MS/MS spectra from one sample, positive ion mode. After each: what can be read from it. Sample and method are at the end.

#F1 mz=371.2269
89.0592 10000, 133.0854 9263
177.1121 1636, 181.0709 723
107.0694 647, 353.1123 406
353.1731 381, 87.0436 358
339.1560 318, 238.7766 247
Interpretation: Ranked ion formulas (unconfirmed): C16H35O9+ 0.74. The first would be C16H34O9 as [M+H]+. Assuming C16H35O9+: fragment formulas: 181.0709 C6H13O6+, 177.1121 C8H17O4+, 133.0854 C6H13O3+, 107.0694 C4H11O3+, 89.0592 C4H9O2+. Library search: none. tR 2.9 min.

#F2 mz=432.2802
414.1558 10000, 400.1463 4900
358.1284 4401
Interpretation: Composition C18H42NO10+; not identified further. This scan alone may not settle the call. tR 3.2 min.

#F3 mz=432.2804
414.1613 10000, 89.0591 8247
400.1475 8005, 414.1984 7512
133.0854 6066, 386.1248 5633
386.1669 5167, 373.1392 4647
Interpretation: Composition C18H42NO10+; not identified further. tR 3.1 min.

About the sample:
Source given for the study: environmental samples
Mass spectrometer: LTQ Orbitrap Elite
This injection: latitude and longitude as deposited: 32.54 N, 117.13 W; material: seawater or river water; method: LC-MS/MS positive mode, LTQ Orbitrap Elite; extract: PPL solid-phase extraction; setting: surf zone; site: Border Field
Dataset: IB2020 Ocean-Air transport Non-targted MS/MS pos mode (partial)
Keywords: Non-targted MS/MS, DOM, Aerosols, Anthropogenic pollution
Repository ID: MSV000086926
